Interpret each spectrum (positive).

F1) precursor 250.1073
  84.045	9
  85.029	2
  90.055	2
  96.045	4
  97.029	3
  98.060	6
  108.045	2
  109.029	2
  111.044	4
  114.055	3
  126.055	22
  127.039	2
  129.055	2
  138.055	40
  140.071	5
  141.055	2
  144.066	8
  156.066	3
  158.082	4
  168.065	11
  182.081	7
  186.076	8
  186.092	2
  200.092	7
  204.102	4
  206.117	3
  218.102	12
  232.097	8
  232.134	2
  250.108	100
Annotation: Likely formula C13H15NO4 ([M+H]+, ion C13H16NO4+). Confidence 0.75. tR 1.0 min.
Peak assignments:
84.045 = C4H6NO+
85.029 = C4H5O2+
90.055 = C3H8NO2+
96.045 = C5H6NO+
97.029 = C5H5O2+
98.060 = C5H8NO+
108.045 = C6H6NO+
109.029 = C6H5O2+
111.044 = C6H7O2+
114.055 = C5H8NO2+
126.055 = C6H8NO2+
127.039 = C6H7O3+
129.055 = C6H9O3+
138.055 = C7H8NO2+
140.071 = C7H10NO2+
141.055 = C7H9O3+
144.066 = C6H10NO3+
156.066 = C7H10NO3+ loss of C6H6O
158.082 = C7H12NO3+ loss of C6H4O
168.065 = C8H10NO3+ loss of C5H6O
182.081 = C9H12NO3+ loss of C4H4O
186.076 = C8H12NO4+ loss of C5H4
186.092 = C12H12NO+ loss of CH2O2 + H2O
200.092 = C9H14NO4+ loss of C4H2
204.102 = C12H14NO2+ loss of CH2O2
232.097 = C13H14NO3+ loss of H2O
250.108 = C13H16NO4+ precursor

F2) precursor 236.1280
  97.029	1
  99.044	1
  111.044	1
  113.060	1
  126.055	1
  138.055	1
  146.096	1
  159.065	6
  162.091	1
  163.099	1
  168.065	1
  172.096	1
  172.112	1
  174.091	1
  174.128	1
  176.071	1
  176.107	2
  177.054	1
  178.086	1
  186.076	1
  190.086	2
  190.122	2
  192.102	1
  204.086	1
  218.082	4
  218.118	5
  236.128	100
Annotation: Tentative composition C13H18NO3+. Confidence 0.80. tR 1.2 min.
Peak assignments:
97.029 = C5H5O2+
99.044 = C5H7O2+
111.044 = C6H7O2+
113.060 = C6H9O2+
126.055 = C6H8NO2+
138.055 = C7H8NO2+ loss of C6H10O
146.096 = C10H12N+ loss of C3H6O3
162.091 = C10H12NO+ loss of C3H6O2
163.099 = C10H13NO+•
168.065 = C8H10NO3+ loss of C5H8
172.096 = C8H14NO3+ loss of C5H4
172.112 = C12H14N+ loss of CH2O2 + H2O
174.091 = C11H12NO+ loss of C2H6O2
174.128 = C12H16N+ loss of CH2O3
176.071 = C10H10NO2+ loss of C3H8O
176.107 = C11H14NO+ loss of C2H4O2
177.054 = C10H9O3+ loss of C3H9N
178.086 = C10H12NO2+ loss of C3H6O
190.086 = C11H12NO2+ loss of C2H6O
190.122 = C12H16NO+ loss of CH2O2
192.102 = C11H14NO2+ loss of C2H4O
218.118 = C13H16NO2+ loss of H2O
236.128 = C13H18NO3+ precursor

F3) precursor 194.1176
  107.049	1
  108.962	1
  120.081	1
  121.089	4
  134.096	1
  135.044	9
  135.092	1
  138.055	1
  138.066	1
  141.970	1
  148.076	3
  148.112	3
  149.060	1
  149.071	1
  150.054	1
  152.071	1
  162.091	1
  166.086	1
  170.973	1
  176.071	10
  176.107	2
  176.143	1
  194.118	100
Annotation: Composition C11H16NO2+; not identified further. Confidence 0.99. tR 1.3 min.
Peak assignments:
107.049 = C7H7O+ loss of C4H9NO
120.081 = C8H10N+ loss of C3H6O2
121.089 = C8H11N+•
134.096 = C9H12N+ loss of C2H4O2
135.044 = C8H7O2+ loss of C3H9N
138.055 = C7H8NO2+ loss of C4H8
148.076 = C9H10NO+ loss of C2H6O
148.112 = C10H14N+ loss of CH2O2
149.060 = C9H9O2+ loss of C2H7N
150.054 = C8H8NO2+ loss of C3H8
152.071 = C8H10NO2+ loss of C3H6
162.091 = C10H12NO+ loss of CH4O
166.086 = C9H12NO2+ loss of C2H4
176.107 = C11H14NO+ loss of H2O
194.118 = C11H16NO2+ precursor

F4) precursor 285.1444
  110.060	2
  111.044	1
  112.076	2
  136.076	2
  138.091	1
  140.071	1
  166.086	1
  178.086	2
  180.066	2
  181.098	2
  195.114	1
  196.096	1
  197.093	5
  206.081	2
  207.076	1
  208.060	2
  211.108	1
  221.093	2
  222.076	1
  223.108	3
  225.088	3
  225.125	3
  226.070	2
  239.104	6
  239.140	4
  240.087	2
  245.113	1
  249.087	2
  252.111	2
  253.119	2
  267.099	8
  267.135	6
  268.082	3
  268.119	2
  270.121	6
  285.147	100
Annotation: Losses from the precursor: H2O to 267.135, CH2O2 to 239.140, C2H6O to 239.104, C2H4O2 to 225.125. By mass alone: 140.071 C7H10NO2+, 138.091 C8H12NO+, 136.076 C8H10NO+, 112.076 C6H10NO+, 111.044 C6H7O2+, 110.060 C6H8NO+. No formula scored well. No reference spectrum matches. tR 1.2 min.

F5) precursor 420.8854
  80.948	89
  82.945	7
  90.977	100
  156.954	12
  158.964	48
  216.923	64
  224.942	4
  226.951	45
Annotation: Likely inorganic or metal-containing ion. Confidence 0.80. tR 0.7 min.

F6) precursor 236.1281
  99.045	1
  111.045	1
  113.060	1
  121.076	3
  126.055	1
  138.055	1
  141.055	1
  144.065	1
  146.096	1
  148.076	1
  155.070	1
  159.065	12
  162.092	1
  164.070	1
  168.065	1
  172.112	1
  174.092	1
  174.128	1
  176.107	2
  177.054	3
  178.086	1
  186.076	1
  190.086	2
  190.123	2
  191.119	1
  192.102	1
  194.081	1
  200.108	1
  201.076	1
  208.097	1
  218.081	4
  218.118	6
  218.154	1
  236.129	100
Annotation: Tentative composition C13H18NO3+. tR 1.3 min.

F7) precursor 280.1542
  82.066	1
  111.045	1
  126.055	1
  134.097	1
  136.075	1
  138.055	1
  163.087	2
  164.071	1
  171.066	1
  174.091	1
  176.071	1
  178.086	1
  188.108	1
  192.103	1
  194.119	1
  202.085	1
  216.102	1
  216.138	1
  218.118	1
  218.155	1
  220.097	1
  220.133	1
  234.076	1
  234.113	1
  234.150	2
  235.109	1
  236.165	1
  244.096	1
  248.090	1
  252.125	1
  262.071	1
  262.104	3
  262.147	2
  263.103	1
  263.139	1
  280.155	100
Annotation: Composition C15H22NO4+; not identified further. Confidence 0.95. tR 1.3 min.
Peak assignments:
82.066 = C5H8N+
111.045 = C6H7O2+
126.055 = C6H8NO2+
134.097 = C9H12N+
136.075 = C8H10NO+
138.055 = C7H8NO2+
164.071 = C9H10NO2+
171.066 = C8H11O4+
174.091 = C11H12NO+
176.071 = C10H10NO2+
178.086 = C10H12NO2+
188.108 = C12H14NO+ loss of C3H8O3
192.103 = C11H14NO2+ loss of C4H8O2
194.119 = C11H16NO2+ loss of C4H6O2
216.102 = C13H14NO2+ loss of C2H8O2
216.138 = C14H18NO+ loss of CH2O2 + H2O
218.118 = C13H16NO2+ loss of C2H6O2
218.155 = C14H20NO+ loss of CH2O3
220.097 = C12H14NO3+ loss of C3H8O
220.133 = C13H18NO2+ loss of C2H4O2
234.113 = C13H16NO3+ loss of C2H6O
234.150 = C14H20NO2+ loss of CH2O2
236.165 = C14H22NO2+ loss of CO2
280.155 = C15H22NO4+ precursor

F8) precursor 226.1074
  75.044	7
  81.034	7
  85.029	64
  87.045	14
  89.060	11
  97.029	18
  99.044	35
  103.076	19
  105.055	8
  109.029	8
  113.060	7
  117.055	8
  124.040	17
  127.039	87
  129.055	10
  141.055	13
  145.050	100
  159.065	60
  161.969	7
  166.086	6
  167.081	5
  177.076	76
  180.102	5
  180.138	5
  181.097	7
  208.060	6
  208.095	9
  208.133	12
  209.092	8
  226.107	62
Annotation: By mass alone: 159.065 C7H11O4+, 141.055 C7H9O3+, 129.055 C6H9O3+, 127.039 C6H7O3+, 124.040 C6H6NO2+, 117.055 C5H9O3+, 113.060 C6H9O2+, 109.029 C6H5O2+, 105.055 C4H9O3+, 103.076 C5H11O2+, 99.044 C5H7O2+, 97.029 C5H5O2+, 89.060 C4H9O2+, 87.045 C4H7O2+, 85.029 C4H5O2+, 81.034 C5H5O+, 75.044 C3H7O2+. No formula scored well. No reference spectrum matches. tR 1.1 min.

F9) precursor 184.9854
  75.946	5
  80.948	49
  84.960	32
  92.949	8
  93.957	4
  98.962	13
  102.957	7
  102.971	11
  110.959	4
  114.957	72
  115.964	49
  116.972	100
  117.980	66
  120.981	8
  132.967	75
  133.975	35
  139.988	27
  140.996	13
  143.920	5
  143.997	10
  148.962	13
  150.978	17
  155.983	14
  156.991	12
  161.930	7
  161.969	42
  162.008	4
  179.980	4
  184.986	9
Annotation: Likely inorganic or metal-containing ion. Confidence 0.80. tR 0.6 min.

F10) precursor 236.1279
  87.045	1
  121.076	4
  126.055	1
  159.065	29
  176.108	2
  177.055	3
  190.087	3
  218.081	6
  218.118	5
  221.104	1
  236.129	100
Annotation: Tentative composition C13H18NO3+. tR 1.4 min.

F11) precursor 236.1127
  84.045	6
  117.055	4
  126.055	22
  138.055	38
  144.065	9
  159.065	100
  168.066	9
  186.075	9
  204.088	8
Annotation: Likely formula C9H17NO6 ([M+H]+, ion C9H18NO6+). Confidence 0.89. tR 0.8 min.
Peak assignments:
84.045 = C4H6NO+
117.055 = C5H9O3+
126.055 = C6H8NO2+
138.055 = C7H8NO2+ loss of C2H10O4
144.065 = C6H10NO3+ loss of C3H8O3
159.065 = C7H11O4+ loss of C2H7NO2
168.066 = C8H10NO3+ loss of CH8O3
186.075 = C8H12NO4+ loss of CH6O2
204.088 = C8H14NO5+ loss of CH4O

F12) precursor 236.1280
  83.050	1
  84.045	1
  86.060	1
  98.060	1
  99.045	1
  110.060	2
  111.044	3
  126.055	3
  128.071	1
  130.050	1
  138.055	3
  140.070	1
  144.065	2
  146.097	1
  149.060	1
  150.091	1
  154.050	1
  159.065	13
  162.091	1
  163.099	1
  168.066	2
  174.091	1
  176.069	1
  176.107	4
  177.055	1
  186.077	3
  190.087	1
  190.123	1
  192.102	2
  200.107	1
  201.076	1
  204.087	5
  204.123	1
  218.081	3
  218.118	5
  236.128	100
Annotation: Likely formula C13H17NO3 ([M+H]+, ion C13H18NO3+). Confidence 0.74. tR 1.1 min.
Peak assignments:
83.050 = C5H7O+
84.045 = C4H6NO+
86.060 = C4H8NO+
98.060 = C5H8NO+
99.045 = C5H7O2+
110.060 = C6H8NO+
111.044 = C6H7O2+
126.055 = C6H8NO2+
128.071 = C6H10NO2+
130.050 = C5H8NO3+
138.055 = C7H8NO2+ loss of C6H10O
140.070 = C7H10NO2+ loss of C6H8O
144.065 = C6H10NO3+ loss of C7H8
146.097 = C10H12N+ loss of C3H6O3
149.060 = C9H9O2+ loss of C4H9NO
150.091 = C9H12NO+ loss of C4H6O2
154.050 = C7H8NO3+ loss of C6H10
162.091 = C10H12NO+ loss of C3H6O2
168.066 = C8H10NO3+ loss of C5H8
174.091 = C11H12NO+ loss of C2H6O2
176.107 = C11H14NO+ loss of C2H4O2
177.055 = C10H9O3+ loss of C3H9N
190.087 = C11H12NO2+ loss of C2H6O
190.123 = C12H16NO+ loss of CH2O2
192.102 = C11H14NO2+ loss of C2H4O
200.107 = C13H14NO+ loss of 2 H2O
218.118 = C13H16NO2+ loss of H2O
236.128 = C13H18NO3+ precursor

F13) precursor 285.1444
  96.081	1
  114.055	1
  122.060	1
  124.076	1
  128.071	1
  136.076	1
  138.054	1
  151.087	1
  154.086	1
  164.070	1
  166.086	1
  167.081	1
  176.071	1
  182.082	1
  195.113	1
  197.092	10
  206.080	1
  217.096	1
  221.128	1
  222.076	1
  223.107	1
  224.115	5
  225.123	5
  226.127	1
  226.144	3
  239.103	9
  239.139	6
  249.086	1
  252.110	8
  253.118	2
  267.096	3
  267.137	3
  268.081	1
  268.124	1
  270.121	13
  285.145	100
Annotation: [M+H]+ of C13H20N2O5, probably Palythene, CC=CNC1=C(OC)C(=NCC(=O)O)CC(O)(CO)C1. Class: Carboxylic acids and derivatives. Confidence 0.73. tR 1.0 min.
Peak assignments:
96.081 = C6H10N+
114.055 = C5H8NO2+
122.060 = C7H8NO+
124.076 = C7H10NO+
128.071 = C6H10NO2+
136.076 = C8H10NO+
138.054 = C7H8NO2+
151.087 = C8H11N2O+
154.086 = C8H12NO2+
164.070 = C9H10NO2+
166.086 = C9H12NO2+
167.081 = C8H11N2O2+
176.071 = C10H10NO2+
182.082 = C9H12NO3+
195.113 = C10H15N2O2+ loss of C3H6O3
197.092 = C9H13N2O3+ loss of C4H8O2
206.080 = C11H12NO3+ loss of C2H9NO2
221.128 = C12H17N2O2+ loss of CH2O2 + H2O
222.076 = C11H12NO4+ loss of C2H9NO
224.115 = C11H16N2O3+•
225.123 = C11H17N2O3+ (piece *N=C1CC(O)(CO)CC(NC=CC)=C1OC)
226.144 = C12H20NO3+ loss of CHNO2
239.103 = C11H15N2O4+ loss of C2H6O
239.139 = C12H19N2O3+ loss of CH2O2
252.110 = C12H16N2O4+•
253.118 = C12H17N2O4+ loss of CH4O
270.121 = C12H18N2O5+•
285.145 = C13H21N2O5+ precursor
Possible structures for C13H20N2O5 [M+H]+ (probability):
73% Palythene, CC=CNC1=C(OC)C(=NCC(=O)O)CC(O)(CO)C1
27% something else

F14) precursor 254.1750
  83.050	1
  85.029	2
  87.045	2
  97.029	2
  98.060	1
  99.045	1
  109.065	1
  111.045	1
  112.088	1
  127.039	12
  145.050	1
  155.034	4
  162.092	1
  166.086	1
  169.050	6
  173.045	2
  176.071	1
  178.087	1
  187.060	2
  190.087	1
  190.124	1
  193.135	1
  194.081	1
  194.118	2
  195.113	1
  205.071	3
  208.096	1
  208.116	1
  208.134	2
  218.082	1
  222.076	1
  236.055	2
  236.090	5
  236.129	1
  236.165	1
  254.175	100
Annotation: Tentative composition C14H24NO3+. tR 1.3 min.

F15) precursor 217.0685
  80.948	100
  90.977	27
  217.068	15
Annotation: Likely inorganic or metal-containing ion. Confidence 0.80. tR 0.7 min.

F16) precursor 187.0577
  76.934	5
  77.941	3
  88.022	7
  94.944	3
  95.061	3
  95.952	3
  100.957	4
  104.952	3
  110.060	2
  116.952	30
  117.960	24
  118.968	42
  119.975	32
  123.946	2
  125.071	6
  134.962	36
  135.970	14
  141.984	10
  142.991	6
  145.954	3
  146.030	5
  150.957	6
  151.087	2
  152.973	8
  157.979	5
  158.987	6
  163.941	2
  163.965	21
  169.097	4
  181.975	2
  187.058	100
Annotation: Composition C6H12NaO5+; not identified further. Another ion of the same compound would help confirm this. Some main peaks are unassigned, so the spectrum may be mixed. tR 0.9 min.

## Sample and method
Source given for the study: environmental samples
MS platform: Q Exactive
Method: acidic mobile phase
Material: seawater dissolved organic matter
Setting: surface seawater, pier
Dataset: 2D-DOM I
Accession: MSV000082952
